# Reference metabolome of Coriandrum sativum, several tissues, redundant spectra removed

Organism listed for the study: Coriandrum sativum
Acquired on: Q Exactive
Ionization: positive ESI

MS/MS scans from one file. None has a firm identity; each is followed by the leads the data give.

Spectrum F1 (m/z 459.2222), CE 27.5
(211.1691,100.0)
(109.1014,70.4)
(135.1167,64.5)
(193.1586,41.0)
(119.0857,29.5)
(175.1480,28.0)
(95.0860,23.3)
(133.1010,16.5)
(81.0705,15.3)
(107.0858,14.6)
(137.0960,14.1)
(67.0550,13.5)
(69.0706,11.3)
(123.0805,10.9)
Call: [M+H]+ of C22H34O10; a weak lead is CC1=CC(=O)CC(C)(C)C1CCC(C)OC1OC(COC(=O)CC(=O)O)C(O)C(O)C1O or something close to it. Likely class: Fatty Acyls. Estimated probability 0.68.
Peak assignments: 67.0550: C5H7+ | 69.0706: C5H9+ | 81.0705: C6H9+ | 95.0860: C7H11+ | 107.0858: C8H11+ | 109.1014: C8H13+ | 119.0857: C9H11+ | 123.0805: C8H11O+ | 133.1010: C10H13+ | 135.1167: C10H15+ | 137.0960: C9H13O+ | 175.1480: C13H19+ | 193.1586: C13H21O+ | 211.1691: C13H23O2+
Chance of each structure for C22H34O10 [M+H]+: CC1=CC(=O)CC(C)(C)C1CCC(C)OC1OC(COC(=O)CC(=O)O)C(O)C(O)C1O, p=0.68 | not listed, p=0.32

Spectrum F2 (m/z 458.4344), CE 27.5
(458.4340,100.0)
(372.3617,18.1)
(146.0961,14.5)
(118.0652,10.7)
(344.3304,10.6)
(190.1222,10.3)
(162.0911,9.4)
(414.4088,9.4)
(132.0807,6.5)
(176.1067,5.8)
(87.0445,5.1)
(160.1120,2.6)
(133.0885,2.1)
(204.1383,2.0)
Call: Tentative formulas, best first: C31H56NO+, score 0.85. Top candidate: [M+H]+ of C31H55NO. If C31H56NO+: fragment formulas: 414.4088 C29H52N+, 372.3617 C26H46N+, 344.3304 C24H42N+, 204.1383 C13H18NO+, 190.1222 C12H16NO+, 176.1067 C11H14NO+, 162.0911 C10H12NO+, 160.1120 C11H14N+, 146.0961 C10H12N+, 132.0807 C9H10N+, 118.0652 C8H8N+. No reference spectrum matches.

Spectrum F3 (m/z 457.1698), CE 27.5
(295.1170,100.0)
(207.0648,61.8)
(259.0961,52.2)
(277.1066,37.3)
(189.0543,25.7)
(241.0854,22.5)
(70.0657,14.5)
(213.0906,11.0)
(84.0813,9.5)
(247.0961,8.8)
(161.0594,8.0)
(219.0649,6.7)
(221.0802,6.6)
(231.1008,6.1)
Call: Neutral losses: C6H10O5 to 295.1170, C6H12O6 to 277.1066. By mass alone: 84.0813 C5H10N+, 70.0657 C4H8N+. No formula scored well. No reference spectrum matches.

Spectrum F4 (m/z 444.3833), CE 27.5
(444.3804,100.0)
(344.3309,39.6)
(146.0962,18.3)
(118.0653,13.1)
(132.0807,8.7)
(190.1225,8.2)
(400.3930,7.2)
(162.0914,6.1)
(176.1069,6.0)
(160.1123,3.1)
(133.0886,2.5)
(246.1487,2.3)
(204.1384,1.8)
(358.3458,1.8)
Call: Tentative formulas, best first: C29H50NO2+, score 0.90. Top candidate: [M+H]+ of C29H49NO2. If C29H50NO2+: assigned ions: 400.3930 C28H50N+, 344.3309 C24H42N+, 246.1487 C15H20NO2+, 204.1384 C13H18NO+, 190.1225 C12H16NO+, 176.1069 C11H14NO+, 162.0914 C10H12NO+, 160.1123 C11H14N+, 146.0962 C10H12N+, 132.0807 C9H10N+, 118.0653 C8H8N+. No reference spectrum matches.

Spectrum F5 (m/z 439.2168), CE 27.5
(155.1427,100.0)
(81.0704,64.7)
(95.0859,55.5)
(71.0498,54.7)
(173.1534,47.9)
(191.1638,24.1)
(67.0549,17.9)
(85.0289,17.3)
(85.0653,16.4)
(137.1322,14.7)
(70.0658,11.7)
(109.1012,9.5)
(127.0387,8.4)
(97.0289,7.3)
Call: By mass alone: 137.1322 C10H17+, 109.1012 C8H13+, 97.0289 C5H5O2+, 95.0859 C7H11+, 85.0653 C5H9O+, 85.0289 C4H5O2+, 81.0704 C6H9+, 71.0498 C4H7O+, 70.0658 C4H8N+, 67.0549 C5H7+. No formula scored well. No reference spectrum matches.

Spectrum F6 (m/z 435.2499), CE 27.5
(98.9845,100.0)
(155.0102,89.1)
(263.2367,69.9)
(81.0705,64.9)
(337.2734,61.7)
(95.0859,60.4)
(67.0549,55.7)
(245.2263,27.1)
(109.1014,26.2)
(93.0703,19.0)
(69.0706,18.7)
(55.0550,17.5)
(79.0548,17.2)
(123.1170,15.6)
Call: Tentatively the lipid LPA 18:2 (C21H39O7P, [M+H]+). Estimated probability 0.51.
Peak assignments: 55.0550: C4H7+ | 67.0549: C5H7+ | 69.0706: C5H9+ | 79.0548: C6H7+ | 81.0705: C6H9+ | 93.0703: C7H9+ | 95.0859: C7H11+ | 98.9845: H4O4P+ | 109.1014: C8H13+ | 123.1170: C9H15+ | 155.0102: C3H8O5P+ | 245.2263: C18H29+ loss of C3H11O7P | 263.2367: C18H31O+ loss of C3H9O6P | 337.2734: C21H37O3+ loss of H3PO4

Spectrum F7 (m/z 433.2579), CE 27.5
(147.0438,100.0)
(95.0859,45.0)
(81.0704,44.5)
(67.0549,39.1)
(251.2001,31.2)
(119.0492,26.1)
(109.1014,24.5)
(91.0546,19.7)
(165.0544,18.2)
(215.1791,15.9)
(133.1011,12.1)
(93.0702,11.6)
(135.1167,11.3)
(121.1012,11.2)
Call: Likely formula C25H36O6 ([M+H]+, ion C25H37O6+). Estimated probability 0.84.
Peak assignments: 67.0549: C5H7+ | 81.0704: C6H9+ | 91.0546: C7H7+ | 93.0702: C7H9+ | 95.0859: C7H11+ | 109.1014: C8H13+ | 119.0492: C8H7O+ | 121.1012: C9H13+ | 133.1011: C10H13+ | 135.1167: C10H15+ | 147.0438: C9H7O2+ | 165.0544: C9H9O3+ | 215.1791: C16H23+ | 251.2001: C16H27O2+ loss of C9H10O4

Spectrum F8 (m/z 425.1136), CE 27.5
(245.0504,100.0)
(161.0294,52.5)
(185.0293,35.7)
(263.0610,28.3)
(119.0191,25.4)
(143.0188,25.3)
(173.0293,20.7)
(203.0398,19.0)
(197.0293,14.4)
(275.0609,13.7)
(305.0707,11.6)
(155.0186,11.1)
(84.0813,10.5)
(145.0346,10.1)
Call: Neutral losses: C6H10O5 to 263.0610, C6H12O6 to 245.0504. By mass alone: 84.0813 C5H10N+. Tentative formulas, best first: C20H22N2NaO5S+, score 0.14. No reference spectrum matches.
